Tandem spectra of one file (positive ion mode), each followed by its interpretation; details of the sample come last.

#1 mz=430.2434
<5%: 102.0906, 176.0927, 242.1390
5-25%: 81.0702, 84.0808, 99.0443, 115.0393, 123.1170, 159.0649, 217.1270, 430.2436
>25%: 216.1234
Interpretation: Likely COC(=O)CCC(=O)OCCN1C(C)(C)CC(OC(=O)CCC(=O)OC)CC1(C)C (C21H35NO8, [M+H]+). Estimated probability 0.78. RT = 8.6 min.
Peaks:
81.0702 C6H9+
84.0808 C5H10N+ tetrahydropyridinium (piperidine type)
99.0443 C5H7O2+
102.0906 C5H12NO+
115.0393 C5H7O3+ (*C(=O)CCC(=O)OC)
123.1170 C9H15+
159.0649 C7H11O4+ (*CCOC(=O)CCC(=O)OC)
216.1234 C10H18NO4+
242.1390 C12H20NO4+
430.2436 C21H36NO8+ precursor
Structure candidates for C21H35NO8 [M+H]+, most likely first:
COC(=O)CCC(=O)OCCN1C(C)(C)CC(OC(=O)CCC(=O)OC)CC1(C)C (0.78)
none of these (0.22)

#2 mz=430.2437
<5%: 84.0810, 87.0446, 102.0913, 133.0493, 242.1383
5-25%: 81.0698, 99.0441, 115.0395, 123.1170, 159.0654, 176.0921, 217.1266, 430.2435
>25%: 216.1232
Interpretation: Likely COC(=O)CCC(=O)OCCN1C(C)(C)CC(OC(=O)CCC(=O)OC)CC1(C)C (C21H35NO8, [M+H]+). Estimated probability 0.78. RT = 8.6 min.
Peaks:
81.0698 C6H9+
84.0810 C5H10N+ tetrahydropyridinium (piperidine type)
99.0441 C5H7O2+
115.0395 C5H7O3+ (*C(=O)CCC(=O)OC)
123.1170 C9H15+
159.0654 C7H11O4+ (*CCOC(=O)CCC(=O)OC)
176.0921 C7H14NO4+
216.1232 C10H18NO4+
242.1383 C12H20NO4+
430.2435 C21H36NO8+ precursor
Structure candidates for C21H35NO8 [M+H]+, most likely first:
COC(=O)CCC(=O)OCCN1C(C)(C)CC(OC(=O)CCC(=O)OC)CC1(C)C (0.78)
none of these (0.22)

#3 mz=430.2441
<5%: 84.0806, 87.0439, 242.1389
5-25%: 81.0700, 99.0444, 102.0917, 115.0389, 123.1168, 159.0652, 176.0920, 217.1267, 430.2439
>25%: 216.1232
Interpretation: Likely COC(=O)CCC(=O)OCCN1C(C)(C)CC(OC(=O)CCC(=O)OC)CC1(C)C (C21H35NO8, [M+H]+). Class: Carboxylic acids and derivatives. Estimated probability 0.78. RT = 8.7 min.
Peaks:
81.0700 C6H9+
84.0806 C5H10N+ tetrahydropyridinium (piperidine type)
99.0444 C5H7O2+
102.0917 C5H12NO+
115.0389 C5H7O3+ (*C(=O)CCC(=O)OC)
123.1168 C9H15+
159.0652 C7H11O4+ (*CCOC(=O)CCC(=O)OC)
176.0920 C7H14NO4+
216.1232 C10H18NO4+
430.2439 C21H36NO8+ precursor
Structure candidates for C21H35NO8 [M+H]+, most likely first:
COC(=O)CCC(=O)OCCN1C(C)(C)CC(OC(=O)CCC(=O)OC)CC1(C)C (0.78)
none of these (0.22)

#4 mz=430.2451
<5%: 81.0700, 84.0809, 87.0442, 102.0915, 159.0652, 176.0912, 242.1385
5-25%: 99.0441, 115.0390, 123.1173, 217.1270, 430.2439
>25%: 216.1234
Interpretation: Likely COC(=O)CCC(=O)OCCN1C(C)(C)CC(OC(=O)CCC(=O)OC)CC1(C)C (C21H35NO8, [M+H]+). Class: Carboxylic acids and derivatives. Estimated probability 0.78. RT = 8.7 min.
Peaks:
81.0700 C6H9+
84.0809 C5H10N+ tetrahydropyridinium (piperidine type)
99.0441 C5H7O2+
115.0390 C5H7O3+ (*C(=O)CCC(=O)OC)
123.1173 C9H15+
159.0652 C7H11O4+ (*CCOC(=O)CCC(=O)OC)
176.0912 C7H14NO4+
216.1234 C10H18NO4+
242.1385 C12H20NO4+
430.2439 C21H36NO8+ precursor
Structure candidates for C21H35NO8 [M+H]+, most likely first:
COC(=O)CCC(=O)OCCN1C(C)(C)CC(OC(=O)CCC(=O)OC)CC1(C)C (0.78)
none of these (0.22)

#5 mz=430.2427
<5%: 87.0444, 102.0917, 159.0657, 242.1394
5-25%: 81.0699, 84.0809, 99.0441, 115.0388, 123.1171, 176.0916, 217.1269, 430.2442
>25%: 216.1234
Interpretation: Likely COC(=O)CCC(=O)OCCN1C(C)(C)CC(OC(=O)CCC(=O)OC)CC1(C)C (C21H35NO8, [M+H]+). Class: Carboxylic acids and derivatives. Estimated probability 0.78. RT = 8.8 min.
Peaks:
81.0699 C6H9+
84.0809 C5H10N+ tetrahydropyridinium (piperidine type)
99.0441 C5H7O2+
115.0388 C5H7O3+ (*C(=O)CCC(=O)OC)
123.1171 C9H15+
159.0657 C7H11O4+ (*CCOC(=O)CCC(=O)OC)
176.0916 C7H14NO4+
216.1234 C10H18NO4+
242.1394 C12H20NO4+
430.2442 C21H36NO8+ precursor
Structure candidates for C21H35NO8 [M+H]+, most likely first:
COC(=O)CCC(=O)OCCN1C(C)(C)CC(OC(=O)CCC(=O)OC)CC1(C)C (0.78)
none of these (0.22)

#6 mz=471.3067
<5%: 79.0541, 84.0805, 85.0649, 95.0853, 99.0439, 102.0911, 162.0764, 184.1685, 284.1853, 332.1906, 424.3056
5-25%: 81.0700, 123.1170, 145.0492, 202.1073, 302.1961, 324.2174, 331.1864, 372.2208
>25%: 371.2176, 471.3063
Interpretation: By mass alone: 123.1170 C9H15+, 85.0649 C5H9O+, 84.0805 C5H10N+, 81.0700 C6H9+, 79.0541 C6H7+. Ranked ion formulas (unconfirmed): C24H43N2O7+ (score 0.38, explains 88%). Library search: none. RT = 11.2 min

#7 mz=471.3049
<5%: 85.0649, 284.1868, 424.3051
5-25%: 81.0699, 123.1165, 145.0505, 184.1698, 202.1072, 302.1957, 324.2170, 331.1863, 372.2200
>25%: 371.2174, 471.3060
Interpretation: By mass alone: 123.1165 C9H15+, 85.0649 C5H9O+, 81.0699 C6H9+. Ranked ion formulas (unconfirmed): C24H43N2O7+ (score 0.10, explains 93%). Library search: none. RT = 11.3 min

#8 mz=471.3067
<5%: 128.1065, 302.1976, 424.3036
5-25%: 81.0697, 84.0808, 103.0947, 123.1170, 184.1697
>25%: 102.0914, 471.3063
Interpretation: Tentative composition C24H43N2O7+. Estimated probability 0.80. RT = 11.6 min.
Peaks:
81.0697 C6H9+
84.0808 C5H10N+
102.0914 C5H12NO+
123.1170 C9H15+
184.1697 C11H22NO+
471.3063 C24H43N2O7+ precursor

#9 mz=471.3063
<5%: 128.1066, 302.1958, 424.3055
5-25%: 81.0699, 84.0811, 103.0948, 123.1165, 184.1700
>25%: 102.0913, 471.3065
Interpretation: Tentative composition C24H43N2O7+. Estimated probability 0.80. RT = 11.6 min.
Peaks:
81.0699 C6H9+
84.0811 C5H10N+
102.0913 C5H12NO+
123.1165 C9H15+
128.1066 C7H14NO+
184.1700 C11H22NO+
471.3065 C24H43N2O7+ precursor

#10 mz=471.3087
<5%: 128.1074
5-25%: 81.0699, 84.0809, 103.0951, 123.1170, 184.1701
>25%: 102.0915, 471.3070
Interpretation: Tentative composition C24H43N2O7+. Estimated probability 0.80. RT = 11.6 min.
Peaks:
81.0699 C6H9+
84.0809 C5H10N+
102.0915 C5H12NO+
123.1170 C9H15+
128.1074 C7H14NO+
184.1701 C11H22NO+
471.3070 C24H43N2O7+ precursor

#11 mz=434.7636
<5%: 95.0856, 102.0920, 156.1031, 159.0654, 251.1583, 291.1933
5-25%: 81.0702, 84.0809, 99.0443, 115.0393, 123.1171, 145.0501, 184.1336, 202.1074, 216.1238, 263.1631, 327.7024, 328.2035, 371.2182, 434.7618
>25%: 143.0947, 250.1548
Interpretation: By mass alone: 123.1171 C9H15+, 115.0393 C5H7O3+, 99.0443 C5H7O2+, 84.0809 C5H10N+, 81.0702 C6H9+. No formula scored well. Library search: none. RT = 11.7 min

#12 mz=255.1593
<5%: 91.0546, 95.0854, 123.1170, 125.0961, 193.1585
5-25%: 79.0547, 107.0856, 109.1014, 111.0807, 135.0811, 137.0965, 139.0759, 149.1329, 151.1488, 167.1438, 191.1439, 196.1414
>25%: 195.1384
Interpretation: Ion C14H23O4+, likely [M+H]+ of C14H22O4; structure open. Estimated probability 0.89. RT = 12.2 min.
Peaks:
79.0547 C6H7+
95.0854 C7H11+
107.0856 C8H11+
109.1014 C8H13+
111.0807 C7H11O+
123.1170 C9H15+
125.0961 C8H13O+
135.0811 C9H11O+
137.0965 C9H13O+
139.0759 C8H11O2+
149.1329 C11H17+
151.1488 C11H19+
167.1438 C11H19O+ (loss of C3H4O3)
191.1439 C13H19O+ (loss of CH2O2 + H2O)
193.1585 C13H21O+ (loss of CH2O3)
195.1384 C12H19O2+ (loss of C2H4O2)

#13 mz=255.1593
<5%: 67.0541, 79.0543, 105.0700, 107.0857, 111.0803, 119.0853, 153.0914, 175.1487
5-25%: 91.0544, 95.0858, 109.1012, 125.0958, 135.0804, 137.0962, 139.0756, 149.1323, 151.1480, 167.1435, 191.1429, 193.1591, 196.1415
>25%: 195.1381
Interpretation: Ion C14H23O4+, likely [M+H]+ of C14H22O4; structure open. Estimated probability 0.89. RT = 12.2 min.
Peaks:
91.0544 C7H7+
95.0858 C7H11+
107.0857 C8H11+
109.1012 C8H13+
111.0803 C7H11O+
125.0958 C8H13O+
135.0804 C9H11O+
137.0962 C9H13O+
139.0756 C8H11O2+
149.1323 C11H17+
151.1480 C11H19+
167.1435 C11H19O+ (loss of C3H4O3)
191.1429 C13H19O+ (loss of CH2O2 + H2O)
193.1591 C13H21O+ (loss of CH2O3)
195.1381 C12H19O2+ (loss of C2H4O2)

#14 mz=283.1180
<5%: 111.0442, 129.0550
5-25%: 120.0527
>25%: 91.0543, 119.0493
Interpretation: Ranked ion formulas (unconfirmed): C14H19O6+ (score 0.82, explains 85%). If right, neutral C14H18O6, [M+H]+. Assuming C14H19O6+: peaks explained: 119.0493 C8H7O+, 91.0543 C7H7+. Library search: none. RT = 12.4 min

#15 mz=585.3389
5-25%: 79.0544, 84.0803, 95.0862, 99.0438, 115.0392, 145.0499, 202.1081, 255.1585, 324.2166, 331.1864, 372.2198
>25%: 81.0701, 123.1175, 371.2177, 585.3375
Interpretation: By mass alone: 123.1175 C9H15+, 115.0392 C5H7O3+, 95.0862 C7H11+, 84.0803 C5H10N+, 81.0701 C6H9+, 79.0544 C6H7+. Ranked ion formulas (unconfirmed): C29H49N2O10+ (score 0.37, explains 91%). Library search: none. RT = 12.6 min

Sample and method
Organism or sample type: Pseudo-nitzschia multistriata
Mass spectrometer: Bruker Daltonics maXis series
Sample: material: cell pellet endo-metabolites; medium: artificial sea water
Study: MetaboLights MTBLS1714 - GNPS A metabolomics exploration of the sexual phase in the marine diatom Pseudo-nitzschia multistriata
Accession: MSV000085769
